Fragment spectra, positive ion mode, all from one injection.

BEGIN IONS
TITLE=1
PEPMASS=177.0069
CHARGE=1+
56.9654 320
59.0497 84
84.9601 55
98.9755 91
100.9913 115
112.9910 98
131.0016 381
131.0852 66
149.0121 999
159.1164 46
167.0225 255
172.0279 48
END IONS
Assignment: Reads as calcium adduct ion (CaC4H9O5+). Estimated probability 0.97. Elutes at 322 s.

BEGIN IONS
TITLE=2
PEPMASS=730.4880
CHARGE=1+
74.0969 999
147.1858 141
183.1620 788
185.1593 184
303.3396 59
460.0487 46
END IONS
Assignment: Small ions: 74.0969 C4H12N+. Tentative formulas, best first: C42H68NO9+ (score 0.32, explains 51%). Elutes at 318 s.

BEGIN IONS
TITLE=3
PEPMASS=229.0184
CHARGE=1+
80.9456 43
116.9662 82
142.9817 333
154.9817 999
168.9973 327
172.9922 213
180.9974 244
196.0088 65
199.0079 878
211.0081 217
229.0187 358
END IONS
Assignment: Losses from the precursor: H2O to 211.0081, CH2O to 199.0079, C2H4O2 to 168.9973. Elutes at 317 s.

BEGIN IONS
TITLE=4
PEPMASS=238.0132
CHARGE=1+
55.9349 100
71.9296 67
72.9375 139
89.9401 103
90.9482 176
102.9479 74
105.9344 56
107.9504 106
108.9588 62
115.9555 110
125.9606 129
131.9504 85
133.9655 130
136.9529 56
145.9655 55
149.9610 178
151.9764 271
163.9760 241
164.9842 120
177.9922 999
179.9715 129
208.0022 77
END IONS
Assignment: Likely inorganic or metal-containing ion. Estimated probability 0.80. Elutes at 318 s.

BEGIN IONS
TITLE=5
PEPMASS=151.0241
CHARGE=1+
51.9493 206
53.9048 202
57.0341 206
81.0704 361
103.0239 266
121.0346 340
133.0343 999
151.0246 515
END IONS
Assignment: Not annotated. Elutes at 316 s.

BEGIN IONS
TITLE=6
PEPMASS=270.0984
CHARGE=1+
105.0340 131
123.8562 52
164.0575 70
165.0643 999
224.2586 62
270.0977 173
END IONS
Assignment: No confident match or formula. Elutes at 329 s.

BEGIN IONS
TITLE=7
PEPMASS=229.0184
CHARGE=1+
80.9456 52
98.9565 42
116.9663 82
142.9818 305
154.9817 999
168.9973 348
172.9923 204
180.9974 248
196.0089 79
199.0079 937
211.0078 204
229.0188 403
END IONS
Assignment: Losses from the precursor: H2O to 211.0078, CH2O to 199.0079, C2H4O2 to 168.9973. Elutes at 322 s.

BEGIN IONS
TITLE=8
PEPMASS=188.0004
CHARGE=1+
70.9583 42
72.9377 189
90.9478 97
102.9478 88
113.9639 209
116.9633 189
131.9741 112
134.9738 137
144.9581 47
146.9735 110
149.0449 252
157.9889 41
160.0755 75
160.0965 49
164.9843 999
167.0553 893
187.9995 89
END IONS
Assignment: Likely inorganic or metal-containing ion. Estimated probability 0.80. Elutes at 324 s.

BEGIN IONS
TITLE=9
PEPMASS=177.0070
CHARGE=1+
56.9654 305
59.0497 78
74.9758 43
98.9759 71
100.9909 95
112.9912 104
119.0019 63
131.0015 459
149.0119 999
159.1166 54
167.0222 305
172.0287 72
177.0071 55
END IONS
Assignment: Reads as calcium adduct ion (CaC4H9O5+). Estimated probability 0.97. Elutes at 328 s.

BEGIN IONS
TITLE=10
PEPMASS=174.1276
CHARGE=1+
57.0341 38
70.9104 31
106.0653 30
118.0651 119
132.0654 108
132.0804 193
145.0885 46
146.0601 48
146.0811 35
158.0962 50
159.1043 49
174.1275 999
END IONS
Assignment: [M+H]+ of C12H15N, probably 2,2,4-Trimethyl-1,2-dihydroquinoline, CC1=CC(C)(C)Nc2ccccc21. Estimated probability 0.81. Elutes at 325 s.
Ranked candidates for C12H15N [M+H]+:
81% 2,2,4-Trimethyl-1,2-dihydroquinoline, CC1=CC(C)(C)Nc2ccccc21
19% other
Peaks:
174.1275 C12H16N+ (precursor)
159.1043 C11H13N+•
158.0962 C11H12N+ (CH4 lost)
145.0885 C10H11N+•
132.0804 C9H10N+ (C3H6 lost)
118.0651 C8H8N+ (C4H8 lost)
106.0653 C7H8N+ (C5H8 lost)

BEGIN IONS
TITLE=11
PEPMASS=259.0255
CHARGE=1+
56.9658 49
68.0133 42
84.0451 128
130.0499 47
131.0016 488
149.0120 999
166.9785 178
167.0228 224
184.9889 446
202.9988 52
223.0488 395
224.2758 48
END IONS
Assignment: Likely metal adduct ion. Estimated probability 0.63. Elutes at 314 s.

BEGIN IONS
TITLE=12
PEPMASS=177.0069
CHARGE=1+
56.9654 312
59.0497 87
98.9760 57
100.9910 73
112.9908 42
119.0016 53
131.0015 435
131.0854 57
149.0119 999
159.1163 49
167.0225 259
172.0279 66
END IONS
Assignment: Reads as calcium adduct ion (CaC4H9O5+). Estimated probability 0.97. Elutes at 317 s.

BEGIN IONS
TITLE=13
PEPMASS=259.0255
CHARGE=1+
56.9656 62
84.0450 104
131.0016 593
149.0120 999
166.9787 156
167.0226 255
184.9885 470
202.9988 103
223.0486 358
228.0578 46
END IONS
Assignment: Likely metal adduct ion. Estimated probability 0.63. Elutes at 325 s.

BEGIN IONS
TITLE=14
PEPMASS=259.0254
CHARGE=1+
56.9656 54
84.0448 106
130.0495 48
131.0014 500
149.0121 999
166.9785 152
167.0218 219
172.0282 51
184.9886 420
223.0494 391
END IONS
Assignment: Likely metal adduct ion. Estimated probability 0.63. Elutes at 319 s.

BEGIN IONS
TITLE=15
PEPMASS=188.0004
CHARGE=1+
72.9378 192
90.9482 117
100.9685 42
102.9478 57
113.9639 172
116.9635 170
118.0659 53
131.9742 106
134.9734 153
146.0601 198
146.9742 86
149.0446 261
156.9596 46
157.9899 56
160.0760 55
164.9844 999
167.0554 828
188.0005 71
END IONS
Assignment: Likely inorganic or metal-containing ion. Estimated probability 0.80. Elutes at 330 s.

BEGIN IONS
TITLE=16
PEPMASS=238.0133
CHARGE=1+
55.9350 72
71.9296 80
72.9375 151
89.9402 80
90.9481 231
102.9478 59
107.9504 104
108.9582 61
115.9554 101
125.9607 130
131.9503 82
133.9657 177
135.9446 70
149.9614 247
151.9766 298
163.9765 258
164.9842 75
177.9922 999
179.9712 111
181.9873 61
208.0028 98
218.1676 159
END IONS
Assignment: Likely inorganic or metal-containing ion. Estimated probability 0.80. Elutes at 323 s.

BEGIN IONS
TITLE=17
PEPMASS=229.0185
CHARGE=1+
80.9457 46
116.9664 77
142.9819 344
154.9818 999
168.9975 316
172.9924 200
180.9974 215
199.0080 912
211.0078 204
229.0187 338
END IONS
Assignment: Losses from the precursor: H2O to 211.0078, CH2O to 199.0080, C2H4O2 to 168.9975. Elutes at 327 s.

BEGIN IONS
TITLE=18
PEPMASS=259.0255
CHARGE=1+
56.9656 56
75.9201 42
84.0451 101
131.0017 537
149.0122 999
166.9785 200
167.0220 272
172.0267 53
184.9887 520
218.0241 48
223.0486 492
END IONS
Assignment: Likely metal adduct ion. Estimated probability 0.63. Elutes at 331 s.

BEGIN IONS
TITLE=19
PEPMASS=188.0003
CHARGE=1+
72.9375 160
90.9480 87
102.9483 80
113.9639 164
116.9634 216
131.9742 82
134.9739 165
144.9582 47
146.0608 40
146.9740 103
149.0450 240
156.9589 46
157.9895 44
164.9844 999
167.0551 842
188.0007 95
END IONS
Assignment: Likely inorganic or metal-containing ion. Estimated probability 0.80. Elutes at 316 s.

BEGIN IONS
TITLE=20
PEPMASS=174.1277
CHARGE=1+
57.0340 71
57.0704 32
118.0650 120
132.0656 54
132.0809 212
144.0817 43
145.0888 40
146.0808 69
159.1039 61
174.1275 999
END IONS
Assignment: [M+H]+ of C12H15N, probably 2,2,4-Trimethyl-1,2-dihydroquinoline, CC1=CC(C)(C)Nc2ccccc21. Estimated probability 0.82. Elutes at 319 s.
Ranked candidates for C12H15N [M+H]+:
82% 2,2,4-Trimethyl-1,2-dihydroquinoline, CC1=CC(C)(C)Nc2ccccc21
18% other
Peaks:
174.1275 C12H16N+ (precursor)
159.1039 C11H13N+•
145.0888 C10H11N+•
144.0817 C10H10N+ (C2H6 lost)
132.0809 C9H10N+ (C3H6 lost)
118.0650 C8H8N+ (C4H8 lost)
57.0704 C4H9+

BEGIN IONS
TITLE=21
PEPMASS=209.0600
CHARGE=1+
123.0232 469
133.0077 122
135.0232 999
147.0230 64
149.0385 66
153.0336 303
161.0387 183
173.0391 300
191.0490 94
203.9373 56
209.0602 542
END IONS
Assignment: Losses from the precursor: 2 H2O to 173.0391. Tentative formulas, best first: C14H9O2+ (score 0.88, explains 76%). Elutes at 328 s.

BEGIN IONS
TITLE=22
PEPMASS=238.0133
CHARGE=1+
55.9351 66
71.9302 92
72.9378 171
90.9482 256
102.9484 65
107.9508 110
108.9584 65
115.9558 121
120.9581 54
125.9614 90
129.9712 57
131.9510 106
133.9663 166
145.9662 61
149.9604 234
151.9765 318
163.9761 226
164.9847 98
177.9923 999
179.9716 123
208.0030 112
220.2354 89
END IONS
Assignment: Likely inorganic or metal-containing ion. Estimated probability 0.80. Elutes at 329 s.

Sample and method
Species: Synechococcus elongatus
MS platform: Q Exactive HF
Study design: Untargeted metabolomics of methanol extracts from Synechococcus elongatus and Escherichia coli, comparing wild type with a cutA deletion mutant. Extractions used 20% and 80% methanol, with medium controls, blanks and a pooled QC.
Preparation in this study: Cells extracted with 20% or 80% methanol; analysed by LC-MS/MS on a Q Exactive HF.
Run details: extract: 20% methanol; strain: PCC 7942; genotype: wild type
Study: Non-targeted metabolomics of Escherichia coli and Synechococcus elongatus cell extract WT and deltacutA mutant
